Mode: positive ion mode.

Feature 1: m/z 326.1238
[220.0968, 10] = C12H14NO3+; [234.1123, 13] = C13H16NO3+ loss of C2H4O4; [238.1438, 13] = C13H20NO3+ loss of C2O4; [248.0914, 14]; [248.1281, 11] = C14H18NO3+ loss of CH2O4; [262.0714, 15] = C13H12NO5+ loss of C2H8O2; [266.1027, 19] = C13H16NO5+ loss of C2H4O2; [266.1383, 12]; [276.0868, 14] = C14H14NO5+ loss of CH6O2; [276.1221, 13]; [280.1194, 13] = C14H18NO5+ loss of CH2O2; [280.1545, 24]; [294.0969, 23]; [308.1128, 31] = C15H18NO6+ loss of H2O; [308.1479, 23]; [308.1851, 17]; [308.2222, 10]; [326.1225, 100] = precursor
Annotation: Tentative composition C15H20NO7+. This scan alone may not settle the call. RT = 6.1 min

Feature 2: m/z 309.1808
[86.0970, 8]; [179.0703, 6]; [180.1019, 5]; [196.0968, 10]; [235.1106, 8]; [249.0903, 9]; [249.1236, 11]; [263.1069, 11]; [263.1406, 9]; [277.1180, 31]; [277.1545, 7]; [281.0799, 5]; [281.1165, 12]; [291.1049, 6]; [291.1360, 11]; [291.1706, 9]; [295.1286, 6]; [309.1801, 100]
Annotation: Tentative composition C16H25N2O4+. This scan alone may not settle the call. RT = 6.1 min

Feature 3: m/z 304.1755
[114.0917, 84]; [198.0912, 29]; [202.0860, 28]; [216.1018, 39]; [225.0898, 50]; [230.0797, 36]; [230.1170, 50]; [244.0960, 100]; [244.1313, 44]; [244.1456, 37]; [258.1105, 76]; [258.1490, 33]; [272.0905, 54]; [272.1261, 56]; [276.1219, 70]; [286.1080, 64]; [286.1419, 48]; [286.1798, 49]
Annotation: Likely calcium adduct ion: CaC9H29N4O3Na+. RT = 6.1 min

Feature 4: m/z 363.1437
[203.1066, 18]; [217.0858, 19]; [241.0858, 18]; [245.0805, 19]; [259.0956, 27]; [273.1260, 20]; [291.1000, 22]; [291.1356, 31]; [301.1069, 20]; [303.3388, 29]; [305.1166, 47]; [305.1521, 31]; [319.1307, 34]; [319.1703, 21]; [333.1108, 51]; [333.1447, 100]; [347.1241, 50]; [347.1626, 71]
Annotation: Likely metal adduct ion. RT = 6.1 min

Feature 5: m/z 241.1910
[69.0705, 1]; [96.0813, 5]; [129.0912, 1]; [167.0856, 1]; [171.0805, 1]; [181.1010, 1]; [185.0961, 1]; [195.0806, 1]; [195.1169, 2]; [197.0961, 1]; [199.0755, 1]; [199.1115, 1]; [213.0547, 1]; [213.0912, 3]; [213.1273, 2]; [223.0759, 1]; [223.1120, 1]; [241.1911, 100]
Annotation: Tentative composition C13H25N2O2+. This scan alone may not settle the call. RT = 6.1 min

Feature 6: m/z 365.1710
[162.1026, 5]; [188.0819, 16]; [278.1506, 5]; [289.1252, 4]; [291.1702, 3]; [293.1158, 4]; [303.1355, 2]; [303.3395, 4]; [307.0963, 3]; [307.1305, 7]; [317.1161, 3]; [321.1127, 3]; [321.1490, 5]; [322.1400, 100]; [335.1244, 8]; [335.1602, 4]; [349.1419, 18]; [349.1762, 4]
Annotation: The ion is C18H25N2O6+. This scan alone may not settle the call. RT = 6.1 min

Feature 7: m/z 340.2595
[96.0813, 9] = C6H10N+; [113.1076, 3] = C6H13N2+; [114.0916, 8] = C6H12NO+; [209.1649, 22] = C12H21N2O+; [226.1915, 2] = C12H24N3O+; [227.1753, 10] = C12H23N2O2+; [228.1594, 4] = C12H22NO3+; [248.0916, 1]; [266.1020, 1]; [276.1227, 1]; [280.1178, 1]; [294.1696, 1]; [308.1116, 1]; [322.1290, 2]; [322.1646, 1]; [322.2026, 1]; [322.2490, 19] = C18H32N3O2+ loss of H2O; [340.2598, 100] = precursor
Annotation: Tentatively O=C1CCCCCNC(=O)CCCCCNC(=O)CCCCCN1 or a related isomer (C18H33N3O3, [M+H]+). Likely class: Lactams. RT = 6.1 min.
Candidates, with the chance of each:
39% O=C1CCCCCNC(=O)CCCCCNC(=O)CCCCCN1 as [M+H]+
3% 6-[6-(6-aminohexanoylamino)hexanoylamino]hexanoic acid, NCCCCCC(=O)NCCCCCC(=O)NCCCCCC(=O)O as [M+H-H2O]+
58% none of these

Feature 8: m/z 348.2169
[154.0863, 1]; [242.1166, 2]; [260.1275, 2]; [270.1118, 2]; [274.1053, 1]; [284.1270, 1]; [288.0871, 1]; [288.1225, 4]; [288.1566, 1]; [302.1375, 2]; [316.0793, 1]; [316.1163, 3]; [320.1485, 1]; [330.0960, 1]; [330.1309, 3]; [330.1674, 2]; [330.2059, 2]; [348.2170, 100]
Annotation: Unknown. RT = 6.1 min

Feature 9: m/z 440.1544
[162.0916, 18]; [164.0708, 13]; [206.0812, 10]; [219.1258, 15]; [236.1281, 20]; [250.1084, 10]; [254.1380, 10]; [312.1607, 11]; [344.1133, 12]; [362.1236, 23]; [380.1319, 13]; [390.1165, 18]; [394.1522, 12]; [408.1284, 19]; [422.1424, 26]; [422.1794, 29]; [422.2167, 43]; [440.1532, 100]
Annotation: Precursor loses CH4O to 408.1284. RT = 6.1 min

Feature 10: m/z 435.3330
[96.0813, 5] = C6H10N+; [113.1077, 6] = C6H13N2+; [114.0917, 28] = C6H12NO+; [208.1808, 3] = C12H22N3+; [209.1648, 42] = C12H21N2O+; [210.1483, 1]; [226.1914, 16] = C12H24N3O+; [227.1754, 1]; [228.1595, 1]; [321.2650, 4] = C18H33N4O+; [322.2489, 40] = C18H32N3O2+; [339.2755, 5] = C18H35N4O2+ loss of C6H8O; [417.3227, 1]; [435.3332, 100] = precursor
Annotation: Tentative composition C24H43N4O3+. RT = 6.1 min

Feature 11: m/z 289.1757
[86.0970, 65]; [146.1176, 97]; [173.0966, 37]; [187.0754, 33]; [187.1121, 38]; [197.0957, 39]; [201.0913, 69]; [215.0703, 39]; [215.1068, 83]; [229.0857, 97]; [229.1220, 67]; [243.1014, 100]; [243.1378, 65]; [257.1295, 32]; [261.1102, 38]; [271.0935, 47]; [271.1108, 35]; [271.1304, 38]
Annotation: The ion is C13H25N2O5+. This scan alone may not settle the call. RT = 6.2 min

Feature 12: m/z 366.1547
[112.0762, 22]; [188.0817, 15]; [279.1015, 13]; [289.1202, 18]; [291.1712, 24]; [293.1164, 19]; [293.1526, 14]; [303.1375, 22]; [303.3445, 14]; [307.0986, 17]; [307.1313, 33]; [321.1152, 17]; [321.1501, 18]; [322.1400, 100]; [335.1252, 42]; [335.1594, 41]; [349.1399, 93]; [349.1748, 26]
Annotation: Small ions: 112.0762 C6H10NO+. RT = 6.2 min

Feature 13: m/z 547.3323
[87.0445, 9] = C4H7O2+; [89.0603, 100] = C4H9O2+; [107.0708, 5] = C4H11O3+; [109.0289, 2]; [123.0439, 2]; [133.0861, 71] = C6H13O3+; [175.0965, 3]; [177.1122, 22] = C8H17O4+; [221.1384, 4]; [265.9231, 2]; [303.3354, 5]; [500.9201, 2]; [515.1682, 3]; [529.1395, 3]; [529.1839, 4]
Annotation: [M+H]+ of C24H50O13, probably dodecaethylene glycol, OCCOCCOCCOCCOCCOCCOCCOCCOCCOCCOCCOCCO. RT = 6.2 min.
Candidates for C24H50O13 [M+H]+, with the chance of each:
83% dodecaethylene glycol, OCCOCCOCCOCCOCCOCCOCCOCCOCCOCCOCCOCCO
17% none of these

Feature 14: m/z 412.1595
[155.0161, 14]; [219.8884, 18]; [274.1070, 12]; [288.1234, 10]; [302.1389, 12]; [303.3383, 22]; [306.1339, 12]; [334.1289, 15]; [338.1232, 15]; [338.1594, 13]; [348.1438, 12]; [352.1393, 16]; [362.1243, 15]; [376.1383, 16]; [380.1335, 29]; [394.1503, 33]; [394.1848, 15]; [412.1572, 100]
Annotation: Precursor loses H2O to 394.1503, CH4O to 380.1335, 2 H2O to 376.1383, C2H4O2 to 352.1393. RT = 6.2 min

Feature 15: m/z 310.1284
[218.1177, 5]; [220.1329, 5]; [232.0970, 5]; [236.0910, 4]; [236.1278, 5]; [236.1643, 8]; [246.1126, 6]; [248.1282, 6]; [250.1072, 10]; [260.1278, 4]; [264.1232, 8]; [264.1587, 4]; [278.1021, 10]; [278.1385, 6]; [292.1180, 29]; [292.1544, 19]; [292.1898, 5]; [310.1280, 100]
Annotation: The ion is C15H20NO6+. RT = 6.2 min

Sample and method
Listed for the study as a whole: Synechococcus, environmental samples
Instrument: Orbitrap QExactive HF
Preparation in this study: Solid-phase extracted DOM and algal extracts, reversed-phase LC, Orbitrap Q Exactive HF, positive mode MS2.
This injection: material: marine DOM
Dataset: DOM Interlab-LCMS 2021 - lab15
Accession: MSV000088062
